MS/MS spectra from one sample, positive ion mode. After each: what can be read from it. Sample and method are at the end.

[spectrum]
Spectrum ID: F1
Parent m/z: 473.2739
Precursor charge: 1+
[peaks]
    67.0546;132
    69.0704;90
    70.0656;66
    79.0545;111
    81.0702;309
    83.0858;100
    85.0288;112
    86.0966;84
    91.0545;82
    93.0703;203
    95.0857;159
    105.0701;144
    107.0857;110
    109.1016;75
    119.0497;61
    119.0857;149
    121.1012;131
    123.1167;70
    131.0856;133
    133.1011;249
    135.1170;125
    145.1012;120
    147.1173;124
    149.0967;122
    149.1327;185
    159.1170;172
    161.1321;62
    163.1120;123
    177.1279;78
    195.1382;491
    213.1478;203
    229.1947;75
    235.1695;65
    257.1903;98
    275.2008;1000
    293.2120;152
Ion formula probably C24H41O9+. Confidence 0.53. RT 464 s.
Fragment ions: 67.0546 = C5H7+; 69.0704 = C5H9+; 79.0545 = C6H7+; 81.0702 = C6H9+; 83.0858 = C6H11+; 85.0288 = C4H5O2+; 91.0545 = C7H7+; 93.0703 = C7H9+; 95.0857 = C7H11+; 105.0701 = C8H9+; 107.0857 = C8H11+; 109.1016 = C8H13+; 119.0497 = C8H7O+; 119.0857 = C9H11+; 121.1012 = C9H13+; 123.1167 = C9H15+; 131.0856 = C10H11+; 133.1011 = C10H13+; 135.1170 = C10H15+; 145.1012 = C11H13+; 147.1173 = C11H15+; 149.0967 = C10H13O+; 149.1327 = C11H17+; 159.1170 = C12H15+; 161.1321 = C12H17+; 163.1120 = C11H15O+; 177.1279 = C12H17O+; 195.1382 = C12H19O2+; 229.1947 = C17H25+; 235.1695 = C15H23O2+; 257.1903 = C18H25O+; 275.2008 = C18H27O2+; 293.2120 = C18H29O3+

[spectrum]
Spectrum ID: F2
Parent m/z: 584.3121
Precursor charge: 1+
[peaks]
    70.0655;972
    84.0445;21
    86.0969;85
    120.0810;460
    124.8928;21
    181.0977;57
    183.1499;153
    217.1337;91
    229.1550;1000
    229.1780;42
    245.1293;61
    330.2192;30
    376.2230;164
By mass alone: 120.0810 C8H10N+, 86.0969 C5H12N+, 70.0655 C4H8N+. Ranked ion formulas (unconfirmed): C35H42N3O5+ 0.24. RT 463 s.

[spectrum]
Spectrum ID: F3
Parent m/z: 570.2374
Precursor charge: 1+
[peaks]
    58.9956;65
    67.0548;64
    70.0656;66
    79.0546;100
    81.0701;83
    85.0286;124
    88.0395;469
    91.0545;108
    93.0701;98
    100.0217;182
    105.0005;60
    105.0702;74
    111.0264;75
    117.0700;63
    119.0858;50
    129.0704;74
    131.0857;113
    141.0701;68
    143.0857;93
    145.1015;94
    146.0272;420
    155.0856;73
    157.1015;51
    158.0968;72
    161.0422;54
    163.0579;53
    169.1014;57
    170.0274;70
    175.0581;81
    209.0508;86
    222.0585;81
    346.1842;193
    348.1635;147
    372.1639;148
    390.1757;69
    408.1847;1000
Precursor loses C6H10O5 to 408.1847. Ranked ion formulas (unconfirmed): C27H40NO10S+ 0.71. Assuming C27H40NO10S+: peaks explained: 408.1847 C21H30NO5S+, 390.1757 C17H28NO9+, 372.1639 C21H26NO3S+, 348.1635 C19H26NO3S+, 346.1842 C20H28NO2S+, 222.0585 C11H12NO2S+, 175.0581 C11H11S+, 170.0274 C7H8NO2S+, 169.1014 C13H13+, 163.0579 C10H11S+, 161.0422 C10H9S+, 158.0968 C11H12N+, 157.1015 C12H13+, 155.0856 C12H11+, 145.1015 C11H13+, 143.0857 C11H11+, 141.0701 C11H9+, 131.0857 C10H11+, 129.0704 C10H9+, 119.0858 C9H11+, 117.0700 C9H9+, 111.0264 C6H7S+, 105.0702 C8H9+, 105.0005 C3H5O2S+, 93.0701 C7H9+, 91.0545 C7H7+, 85.0286 C4H5O2+, 81.0701 C6H9+, 79.0546 C6H7+, 67.0548 C5H7+, 58.9956 C2H3S+. RT 462 s.

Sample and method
Organism or sample type: Bacteroides thetaiotaomicron
MS platform: Q Exactive
Sample metadata: extract: C18 SPE, methanol-water (1:1); strain: VPI-5482; time: 0 h; medium: PSB; treatment: Lettuce extract; method: C18 reverse phase, positive mode, Q Exactive
Title: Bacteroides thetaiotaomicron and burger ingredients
